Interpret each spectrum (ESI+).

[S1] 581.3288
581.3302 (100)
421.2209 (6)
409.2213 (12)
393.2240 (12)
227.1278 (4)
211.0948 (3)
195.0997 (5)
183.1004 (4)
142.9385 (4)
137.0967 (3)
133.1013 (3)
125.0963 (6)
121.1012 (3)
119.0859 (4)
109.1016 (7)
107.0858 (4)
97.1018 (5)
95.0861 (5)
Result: Composition C29H50NaO10+; not identified further. This ion alone may not settle the call. Estimated probability 0.93. Elutes at 9.8 min.
Peak assignments: 95.0861 C7H11+; 97.1018 C7H13+; 107.0858 C8H11+; 109.1016 C8H13+; 119.0859 C9H11+; 121.1012 C9H13+; 125.0963 C8H13O+; 133.1013 C10H13+; 137.0967 C9H13O+; 183.1004 C8H16NaO3+; 195.0997 C9H16NaO3+; 211.0948 C9H16NaO4+; 227.1278 C12H19O4+; 409.2213 C20H34NaO7+; 421.2209 C21H34NaO7+; 581.3302 C29H50NaO10+ (precursor)

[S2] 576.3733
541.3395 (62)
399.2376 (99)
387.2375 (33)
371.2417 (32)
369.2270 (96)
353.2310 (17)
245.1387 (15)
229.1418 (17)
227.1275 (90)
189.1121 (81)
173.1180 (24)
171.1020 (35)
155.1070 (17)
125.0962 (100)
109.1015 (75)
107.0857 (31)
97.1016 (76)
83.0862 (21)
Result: Ion formula probably C29H54NO10+. Elutes at 9.8 min.
Peak assignments: 83.0862 C6H11+; 97.1016 C7H13+; 107.0857 C8H11+; 109.1015 C8H13+; 125.0962 C8H13O+; 155.1070 C9H15O2+; 171.1020 C9H15O3+; 173.1180 C9H17O3+; 189.1121 C9H17O4+; 227.1275 C12H19O4+; 245.1387 C12H21O5+; 369.2270 C20H33O6+; 387.2375 C20H35O7+; 399.2376 C21H35O7+; 541.3395 C29H49O9+ loss of H2O + NH3

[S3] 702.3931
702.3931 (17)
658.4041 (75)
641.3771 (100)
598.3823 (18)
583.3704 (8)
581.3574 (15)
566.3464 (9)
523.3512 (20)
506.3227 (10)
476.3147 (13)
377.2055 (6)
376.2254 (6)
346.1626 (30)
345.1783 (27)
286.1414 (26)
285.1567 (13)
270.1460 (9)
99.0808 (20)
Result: Losses from the precursor: CO2 to 658.4041. By mass alone: 99.0808 C6H11O+. No formula scored well. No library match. Elutes at 9.6 min.

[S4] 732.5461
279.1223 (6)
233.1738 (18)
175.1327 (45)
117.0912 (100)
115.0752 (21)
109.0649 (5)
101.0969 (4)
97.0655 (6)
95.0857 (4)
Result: [M+NH4]+ of C36H74O13, probably PPG (12), CC(O)COC(C)COC(C)COC(C)COC(C)COC(C)COC(C)COC(C)COC(C)COC(C)COC(C)COC(C)CO. Estimated probability 0.87. Elutes at 9.8 min.
Structure candidates for C36H74O13 [M+NH4]+, most likely first: 0.87 PPG (12), CC(O)COC(C)COC(C)COC(C)COC(C)COC(C)COC(C)COC(C)COC(C)COC(C)COC(C)COC(C)CO; 0.13 not listed
Peak assignments: 95.0857 C7H11+; 97.0655 C6H9O+; 101.0969 C6H13O+; 109.0649 C7H9O+; 115.0752 C6H11O2+; 117.0912 C6H13O2+; 175.1327 C9H19O3+; 279.1223 C15H19O5+

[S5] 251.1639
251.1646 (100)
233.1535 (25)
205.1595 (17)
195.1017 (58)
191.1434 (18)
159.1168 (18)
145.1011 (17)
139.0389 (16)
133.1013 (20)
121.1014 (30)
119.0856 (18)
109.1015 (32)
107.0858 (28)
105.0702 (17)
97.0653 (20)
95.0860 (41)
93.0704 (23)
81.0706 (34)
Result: Likely formula C15H22O3 ([M+H]+, ion C15H23O3+). Estimated probability 0.85. Elutes at 9.6 min.
Peak assignments: 81.0706 C6H9+; 93.0704 C7H9+; 95.0860 C7H11+; 97.0653 C6H9O+; 105.0702 C8H9+; 107.0858 C8H11+; 109.1015 C8H13+; 119.0856 C9H11+; 121.1014 C9H13+; 133.1013 C10H13+; 139.0389 C7H7O3+; 145.1011 C11H13+; 159.1168 C12H15+ loss of C3H8O3; 191.1434 C13H19O+ loss of C2H4O2; 195.1017 C11H15O3+ loss of C4H8; 205.1595 C14H21O+ loss of CH2O2; 233.1535 C15H21O2+ loss of H2O; 251.1646 C15H23O3+ (precursor)

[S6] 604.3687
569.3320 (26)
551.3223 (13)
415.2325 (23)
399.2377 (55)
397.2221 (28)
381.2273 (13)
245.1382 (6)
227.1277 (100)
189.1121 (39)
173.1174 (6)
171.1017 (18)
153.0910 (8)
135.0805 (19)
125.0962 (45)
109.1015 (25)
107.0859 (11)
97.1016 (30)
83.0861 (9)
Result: Ion formula probably C30H54NO11+. Elutes at 9.8 min.
Peak assignments: 83.0861 C6H11+; 97.1016 C7H13+; 107.0859 C8H11+; 109.1015 C8H13+; 125.0962 C8H13O+; 135.0805 C9H11O+; 153.0910 C9H13O2+; 171.1017 C9H15O3+; 173.1174 C9H17O3+; 189.1121 C9H17O4+; 227.1277 C12H19O4+; 245.1382 C12H21O5+; 381.2273 C21H33O6+; 397.2221 C21H33O7+; 399.2377 C21H35O7+; 415.2325 C21H35O8+; 551.3223 C30H47O9+ loss of 2 H2O + NH3; 569.3320 C30H49O10+ loss of H2O + NH3

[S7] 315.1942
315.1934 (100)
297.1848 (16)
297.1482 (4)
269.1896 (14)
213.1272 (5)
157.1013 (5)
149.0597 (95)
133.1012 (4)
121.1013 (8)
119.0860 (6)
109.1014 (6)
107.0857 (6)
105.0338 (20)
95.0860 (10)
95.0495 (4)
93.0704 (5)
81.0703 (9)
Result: Losses from the precursor: H2O to 297.1848, CH2O2 to 269.1896. By mass alone: 121.1013 C9H13+, 119.0860 C9H11+, 109.1014 C8H13+, 107.0857 C8H11+, 95.0860 C7H11+, 93.0704 C7H9+, 81.0703 C6H9+. No formula scored well. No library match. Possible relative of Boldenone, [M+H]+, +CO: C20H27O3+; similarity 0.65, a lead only. Elutes at 9.8 min.

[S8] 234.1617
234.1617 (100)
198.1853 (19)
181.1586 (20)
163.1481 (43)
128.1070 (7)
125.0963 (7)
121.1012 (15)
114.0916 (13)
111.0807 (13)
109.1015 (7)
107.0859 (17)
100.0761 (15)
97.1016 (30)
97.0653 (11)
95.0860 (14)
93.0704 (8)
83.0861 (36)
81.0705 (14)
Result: Ion formula probably C12H25ClNO+. Estimated probability 0.79. Elutes at 9.7 min.
Peak assignments: 81.0705 C6H9+; 83.0861 C6H11+; 93.0704 C7H9+; 95.0860 C7H11+; 97.0653 C6H9O+; 97.1016 C7H13+; 100.0761 C5H10NO+; 107.0859 C8H11+; 109.1015 C8H13+; 111.0807 C7H11O+; 114.0916 C6H12NO+; 121.1012 C9H13+; 125.0963 C8H13O+; 128.1070 C7H14NO+; 198.1853 C12H24NO+ loss of HCl; 234.1617 C12H25ClNO+ (precursor)

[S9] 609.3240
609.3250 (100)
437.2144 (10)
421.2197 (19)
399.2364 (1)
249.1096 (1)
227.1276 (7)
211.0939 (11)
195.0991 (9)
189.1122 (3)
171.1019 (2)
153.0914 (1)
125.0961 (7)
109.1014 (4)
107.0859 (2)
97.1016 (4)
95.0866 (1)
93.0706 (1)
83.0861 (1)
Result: Ion formula probably C30H50NaO11+. Elutes at 9.8 min.
Peak assignments: 83.0861 C6H11+; 93.0706 C7H9+; 95.0866 C7H11+; 97.1016 C7H13+; 107.0859 C8H11+; 109.1014 C8H13+; 125.0961 C8H13O+; 153.0914 C9H13O2+; 171.1019 C9H15O3+; 189.1122 C9H17O4+; 195.0991 C9H16NaO3+; 211.0939 C9H16NaO4+; 227.1276 C12H19O4+; 249.1096 C12H18NaO4+; 399.2364 C19H36NaO7+; 421.2197 C21H34NaO7+; 437.2144 C21H34NaO8+; 609.3250 C30H50NaO11+ (precursor)

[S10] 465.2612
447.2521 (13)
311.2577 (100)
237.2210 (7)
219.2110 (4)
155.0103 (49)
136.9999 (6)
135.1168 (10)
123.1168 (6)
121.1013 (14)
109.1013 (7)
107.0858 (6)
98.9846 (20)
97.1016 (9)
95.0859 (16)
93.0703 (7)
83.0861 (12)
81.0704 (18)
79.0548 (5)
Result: Ion formula probably C22H42O8P+. Estimated probability 0.81. Elutes at 9.8 min.
Peak assignments: 79.0548 C6H7+; 81.0704 C6H9+; 83.0861 C6H11+; 93.0703 C7H9+; 95.0859 C7H11+; 97.1016 C7H13+; 98.9846 H4O4P+; 107.0858 C8H11+; 109.1013 C8H13+; 121.1013 C9H13+; 123.1168 C9H15+; 135.1168 C10H15+; 136.9999 C3H6O4P+; 155.0103 C3H8O5P+; 219.2110 C16H27+; 237.2210 C16H29O+; 311.2577 C19H35O3+; 447.2521 C22H40O7P+ loss of H2O

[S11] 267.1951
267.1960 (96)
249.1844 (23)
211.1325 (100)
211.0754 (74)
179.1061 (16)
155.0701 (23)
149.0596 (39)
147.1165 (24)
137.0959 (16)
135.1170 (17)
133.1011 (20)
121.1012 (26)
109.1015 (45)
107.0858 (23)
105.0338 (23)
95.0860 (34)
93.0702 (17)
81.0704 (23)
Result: Likely formula C16H26O3 ([M+H]+, ion C16H27O3+). Estimated probability 0.84. Elutes at 9.8 min.
Peak assignments: 81.0704 C6H9+; 93.0702 C7H9+; 95.0860 C7H11+; 105.0338 C7H5O+; 107.0858 C8H11+; 109.1015 C8H13+; 121.1012 C9H13+; 133.1011 C10H13+; 135.1170 C10H15+; 137.0959 C9H13O+; 147.1165 C11H15+; 155.0701 C8H11O3+; 179.1061 C11H15O2+ loss of C5H12O; 211.1325 C12H19O3+ loss of C4H8; 249.1844 C16H25O2+ loss of H2O; 267.1960 C16H27O3+ (precursor)

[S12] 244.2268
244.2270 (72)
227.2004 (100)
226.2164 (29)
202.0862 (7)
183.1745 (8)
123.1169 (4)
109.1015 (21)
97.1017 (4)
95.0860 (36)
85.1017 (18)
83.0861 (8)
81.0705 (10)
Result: [M+H]+ of C14H29NO2; a weak lead is N-lauroylethanolamine, CCCCCCCCCCCC(=O)NCCO or something close to it. Estimated probability 0.52. Elutes at 9.7 min.
Structure candidates for C14H29NO2 [M+H]+, most likely first: 0.52 N-lauroylethanolamine, CCCCCCCCCCCC(=O)NCCO; 0.11 N-(3-hydroxypropyl)undecanamide, CCCCCCCCCCC(=O)NCCCO; 0.05 2-aminoethyl dodecanoate, CCCCCCCCCCCC(=O)OCCN; 0.32 not listed
Peak assignments: 81.0705 C6H9+; 83.0861 C6H11+; 85.1017 C6H13+; 95.0860 C7H11+; 97.1017 C7H13+; 109.1015 C8H13+; 123.1169 C9H15+; 183.1745 C12H23O+ loss of C2H7NO; 226.2164 C14H28NO+ loss of H2O; 227.2004 C14H27O2+ loss of NH3; 244.2270 C14H30NO2+ (precursor)

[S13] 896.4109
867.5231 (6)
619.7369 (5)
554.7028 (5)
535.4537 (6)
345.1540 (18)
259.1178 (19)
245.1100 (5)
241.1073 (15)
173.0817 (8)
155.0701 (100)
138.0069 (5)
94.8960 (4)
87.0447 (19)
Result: Tentatively CC(O)CC(=O)OC(C)CC(=O)OC(C)CC(=O)OC(C)CC(=O)OC(C)CC(=O)OC(C)CC(=O)OC(C)CC(=O)OC(C)CC(=O)OC(C)CC(=O)OC(C)CC(=O)O (C40H62O21, [M+NH4]+). Estimated probability 0.70. Elutes at 9.7 min.
Structure candidates for C40H62O21 [M+NH4]+, most likely first: 0.70 CC(O)CC(=O)OC(C)CC(=O)OC(C)CC(=O)OC(C)CC(=O)OC(C)CC(=O)OC(C)CC(=O)OC(C)CC(=O)OC(C)CC(=O)OC(C)CC(=O)OC(C)CC(=O)O; 0.30 not listed
Peak assignments: 87.0447 C4H7O2+; 155.0701 C8H11O3+; 173.0817 C8H13O4+; 241.1073 C12H17O5+; 259.1178 C12H19O6+; 345.1540 C16H25O8+

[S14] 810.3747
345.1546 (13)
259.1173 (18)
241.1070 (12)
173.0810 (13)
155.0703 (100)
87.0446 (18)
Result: [M+NH4]+ of C36H56O19, probably CC(O)CC(=O)OC(C)CC(=O)OC(C)CC(=O)OC(C)CC(=O)OC(C)CC(=O)OC(C)CC(=O)OC(C)CC(=O)OC(C)CC(=O)OC(C)CC(=O)O. Likely class: Carboxylic acids and derivatives. Estimated probability 0.75. Elutes at 9.5 min.
Structure candidates for C36H56O19 [M+NH4]+, most likely first: 0.75 CC(O)CC(=O)OC(C)CC(=O)OC(C)CC(=O)OC(C)CC(=O)OC(C)CC(=O)OC(C)CC(=O)OC(C)CC(=O)OC(C)CC(=O)OC(C)CC(=O)O; 0.25 not listed
Peak assignments: 87.0446 C4H7O2+; 155.0703 C8H11O3+; 173.0810 C8H13O4+; 241.1070 C12H17O5+; 259.1173 C12H19O6+; 345.1546 C16H25O8+

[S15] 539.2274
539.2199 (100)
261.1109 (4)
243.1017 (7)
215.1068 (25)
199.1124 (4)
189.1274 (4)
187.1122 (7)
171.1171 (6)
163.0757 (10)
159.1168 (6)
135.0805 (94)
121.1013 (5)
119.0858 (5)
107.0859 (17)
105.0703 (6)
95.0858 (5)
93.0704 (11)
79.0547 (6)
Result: Formula candidates: C30H35O9+ (score 0.86, explains 96%). Assuming C30H35O9+: peaks explained: 243.1017 C15H15O3+, 215.1068 C14H15O2+, 199.1124 C14H15O+, 189.1274 C13H17O+, 187.1122 C13H15O+, 171.1171 C13H15+, 163.0757 C10H11O2+, 159.1168 C12H15+, 135.0805 C9H11O+, 121.1013 C9H13+, 119.0858 C9H11+, 107.0859 C8H11+, 105.0703 C8H9+, 95.0858 C7H11+, 93.0704 C7H9+, 79.0547 C6H7+. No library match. Elutes at 9.5 min.

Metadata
Source given for the study: environmental samples
Mass spectrometer: Q Exactive
Preparation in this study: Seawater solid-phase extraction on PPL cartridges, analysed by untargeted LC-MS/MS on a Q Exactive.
Extract: PPL solid-phase extraction
Material: coastal sea water DOM
Project: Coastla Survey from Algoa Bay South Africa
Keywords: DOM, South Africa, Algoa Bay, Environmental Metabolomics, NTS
